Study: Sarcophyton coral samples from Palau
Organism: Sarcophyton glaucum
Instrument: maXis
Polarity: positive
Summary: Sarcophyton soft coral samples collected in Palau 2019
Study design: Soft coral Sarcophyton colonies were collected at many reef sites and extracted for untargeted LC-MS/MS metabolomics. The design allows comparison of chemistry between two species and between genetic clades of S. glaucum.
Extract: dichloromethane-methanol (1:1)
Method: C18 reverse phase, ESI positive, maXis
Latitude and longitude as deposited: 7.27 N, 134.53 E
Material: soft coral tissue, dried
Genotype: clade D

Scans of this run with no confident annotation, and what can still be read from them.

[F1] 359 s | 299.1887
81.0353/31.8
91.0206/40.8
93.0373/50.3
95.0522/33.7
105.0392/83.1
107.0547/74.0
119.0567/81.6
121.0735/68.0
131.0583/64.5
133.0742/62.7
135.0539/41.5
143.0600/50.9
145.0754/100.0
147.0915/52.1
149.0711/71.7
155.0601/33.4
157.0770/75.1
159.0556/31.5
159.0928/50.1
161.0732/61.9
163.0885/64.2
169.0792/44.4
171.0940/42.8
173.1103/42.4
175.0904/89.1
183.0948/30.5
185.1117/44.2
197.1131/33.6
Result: No confident formula. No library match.

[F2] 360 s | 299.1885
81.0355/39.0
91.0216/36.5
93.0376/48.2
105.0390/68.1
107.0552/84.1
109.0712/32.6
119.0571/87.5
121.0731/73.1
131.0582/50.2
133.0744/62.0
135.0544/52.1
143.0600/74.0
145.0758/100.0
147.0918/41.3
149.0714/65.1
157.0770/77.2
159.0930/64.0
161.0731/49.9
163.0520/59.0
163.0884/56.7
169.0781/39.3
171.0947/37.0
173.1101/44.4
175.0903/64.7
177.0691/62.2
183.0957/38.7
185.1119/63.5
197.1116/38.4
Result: No confident formula. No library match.

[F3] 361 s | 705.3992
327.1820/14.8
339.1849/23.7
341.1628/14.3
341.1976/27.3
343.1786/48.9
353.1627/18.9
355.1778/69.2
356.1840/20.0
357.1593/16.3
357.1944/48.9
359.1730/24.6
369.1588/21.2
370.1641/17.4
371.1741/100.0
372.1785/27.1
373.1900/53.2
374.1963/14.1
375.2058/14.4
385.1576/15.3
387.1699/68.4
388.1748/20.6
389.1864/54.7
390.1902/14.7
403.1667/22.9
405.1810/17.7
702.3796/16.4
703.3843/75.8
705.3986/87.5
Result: Tentative formulas, best first: C34H61N2O11S+, score 0.16. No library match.

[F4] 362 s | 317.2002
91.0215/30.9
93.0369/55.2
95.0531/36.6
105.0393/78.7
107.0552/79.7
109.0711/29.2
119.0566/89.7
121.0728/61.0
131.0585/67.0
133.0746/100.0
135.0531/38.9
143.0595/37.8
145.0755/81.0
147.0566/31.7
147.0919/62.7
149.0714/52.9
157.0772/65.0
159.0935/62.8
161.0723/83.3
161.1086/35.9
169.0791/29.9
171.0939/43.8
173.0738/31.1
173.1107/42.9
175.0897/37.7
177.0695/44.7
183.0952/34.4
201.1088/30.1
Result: No confident formula. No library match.

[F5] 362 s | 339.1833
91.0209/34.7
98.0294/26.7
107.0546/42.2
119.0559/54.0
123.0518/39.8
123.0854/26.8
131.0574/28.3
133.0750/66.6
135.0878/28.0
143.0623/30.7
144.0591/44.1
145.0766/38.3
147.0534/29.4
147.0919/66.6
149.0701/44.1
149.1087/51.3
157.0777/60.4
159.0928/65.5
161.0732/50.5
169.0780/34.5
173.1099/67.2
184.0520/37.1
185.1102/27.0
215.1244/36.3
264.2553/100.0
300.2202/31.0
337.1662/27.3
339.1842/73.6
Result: No confident formula. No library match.

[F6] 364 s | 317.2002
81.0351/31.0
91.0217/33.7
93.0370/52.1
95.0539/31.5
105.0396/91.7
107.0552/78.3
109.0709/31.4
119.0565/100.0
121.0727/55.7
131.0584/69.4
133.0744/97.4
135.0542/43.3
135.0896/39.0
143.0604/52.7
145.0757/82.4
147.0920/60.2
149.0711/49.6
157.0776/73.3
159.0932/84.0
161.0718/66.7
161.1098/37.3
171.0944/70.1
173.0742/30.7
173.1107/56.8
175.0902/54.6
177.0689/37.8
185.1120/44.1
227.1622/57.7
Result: No confident formula. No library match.

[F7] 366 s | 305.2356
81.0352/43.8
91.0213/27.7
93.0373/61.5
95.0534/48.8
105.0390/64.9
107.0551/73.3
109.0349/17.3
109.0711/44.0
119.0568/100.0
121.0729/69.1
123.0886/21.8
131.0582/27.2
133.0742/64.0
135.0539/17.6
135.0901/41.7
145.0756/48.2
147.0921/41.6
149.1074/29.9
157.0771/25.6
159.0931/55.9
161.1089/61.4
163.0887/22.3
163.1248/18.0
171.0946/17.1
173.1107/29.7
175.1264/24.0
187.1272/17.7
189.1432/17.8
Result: Low-mass fragments fit 149.1074 C9H13N2+. No confident formula. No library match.

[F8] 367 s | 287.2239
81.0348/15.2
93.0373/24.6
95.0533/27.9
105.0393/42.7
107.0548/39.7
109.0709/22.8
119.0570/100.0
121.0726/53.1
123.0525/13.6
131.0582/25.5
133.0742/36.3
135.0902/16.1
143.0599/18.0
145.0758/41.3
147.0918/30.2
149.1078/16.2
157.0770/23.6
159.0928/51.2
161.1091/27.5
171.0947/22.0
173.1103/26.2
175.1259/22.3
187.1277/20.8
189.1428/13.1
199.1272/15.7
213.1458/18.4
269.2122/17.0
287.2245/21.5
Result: Neutral losses: H2O to 269.2122. Low-mass fragments fit 149.1078 C9H13N2+. No confident formula. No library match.

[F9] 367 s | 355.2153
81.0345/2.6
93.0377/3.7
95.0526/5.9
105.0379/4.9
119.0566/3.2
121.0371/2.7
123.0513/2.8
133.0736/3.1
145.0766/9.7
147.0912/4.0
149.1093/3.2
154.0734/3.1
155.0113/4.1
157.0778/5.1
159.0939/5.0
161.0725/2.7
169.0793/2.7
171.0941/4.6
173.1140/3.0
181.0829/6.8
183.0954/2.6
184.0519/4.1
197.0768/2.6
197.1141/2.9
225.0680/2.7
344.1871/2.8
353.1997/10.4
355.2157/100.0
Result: No confident formula. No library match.

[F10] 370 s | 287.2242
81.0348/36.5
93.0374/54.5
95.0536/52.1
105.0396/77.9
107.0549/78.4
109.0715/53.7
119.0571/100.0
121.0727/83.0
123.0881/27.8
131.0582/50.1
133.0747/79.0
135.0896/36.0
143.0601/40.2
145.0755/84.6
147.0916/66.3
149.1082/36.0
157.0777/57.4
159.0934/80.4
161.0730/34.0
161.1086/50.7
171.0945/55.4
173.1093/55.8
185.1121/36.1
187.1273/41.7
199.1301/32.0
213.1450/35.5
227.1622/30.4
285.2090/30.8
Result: No confident formula. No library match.

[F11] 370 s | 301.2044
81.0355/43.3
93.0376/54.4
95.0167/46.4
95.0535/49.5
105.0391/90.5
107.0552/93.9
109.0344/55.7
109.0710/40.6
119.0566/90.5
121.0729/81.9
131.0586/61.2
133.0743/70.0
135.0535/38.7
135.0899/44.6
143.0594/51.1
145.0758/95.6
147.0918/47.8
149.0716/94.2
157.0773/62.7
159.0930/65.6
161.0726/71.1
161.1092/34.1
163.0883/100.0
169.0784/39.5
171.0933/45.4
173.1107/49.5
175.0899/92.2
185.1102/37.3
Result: No confident formula. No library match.

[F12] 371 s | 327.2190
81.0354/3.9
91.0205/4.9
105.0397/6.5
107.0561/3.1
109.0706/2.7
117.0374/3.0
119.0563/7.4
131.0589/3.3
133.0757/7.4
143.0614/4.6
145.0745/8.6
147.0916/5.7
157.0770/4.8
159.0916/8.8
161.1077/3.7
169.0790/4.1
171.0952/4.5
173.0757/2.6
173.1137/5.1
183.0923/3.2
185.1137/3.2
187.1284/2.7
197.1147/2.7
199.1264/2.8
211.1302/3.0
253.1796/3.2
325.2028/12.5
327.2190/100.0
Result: Low-mass fragments fit 161.1077 C10H13N2+. No confident formula. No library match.

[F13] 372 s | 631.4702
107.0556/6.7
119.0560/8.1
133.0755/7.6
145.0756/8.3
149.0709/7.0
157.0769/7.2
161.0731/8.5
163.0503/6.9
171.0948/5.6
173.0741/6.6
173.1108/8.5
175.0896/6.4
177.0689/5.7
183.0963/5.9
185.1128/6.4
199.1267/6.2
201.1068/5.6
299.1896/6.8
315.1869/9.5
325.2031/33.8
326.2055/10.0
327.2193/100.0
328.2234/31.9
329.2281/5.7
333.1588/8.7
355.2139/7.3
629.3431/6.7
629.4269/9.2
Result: No confident formula. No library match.

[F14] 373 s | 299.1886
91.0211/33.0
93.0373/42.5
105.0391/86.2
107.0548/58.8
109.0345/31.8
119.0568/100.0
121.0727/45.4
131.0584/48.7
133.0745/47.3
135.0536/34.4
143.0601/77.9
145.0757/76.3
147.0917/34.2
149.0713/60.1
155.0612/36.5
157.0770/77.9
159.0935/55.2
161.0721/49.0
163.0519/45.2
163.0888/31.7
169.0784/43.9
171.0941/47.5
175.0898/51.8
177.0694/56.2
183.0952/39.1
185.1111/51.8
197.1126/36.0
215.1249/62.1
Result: No confident formula. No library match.

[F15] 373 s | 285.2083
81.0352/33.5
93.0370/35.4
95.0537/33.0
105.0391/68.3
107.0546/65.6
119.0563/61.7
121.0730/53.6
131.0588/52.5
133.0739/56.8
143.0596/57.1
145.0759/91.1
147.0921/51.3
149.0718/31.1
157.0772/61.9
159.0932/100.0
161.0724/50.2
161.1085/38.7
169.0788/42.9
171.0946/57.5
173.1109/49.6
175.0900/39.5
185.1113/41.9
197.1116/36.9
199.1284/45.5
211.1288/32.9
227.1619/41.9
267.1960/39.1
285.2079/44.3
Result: No confident formula. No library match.
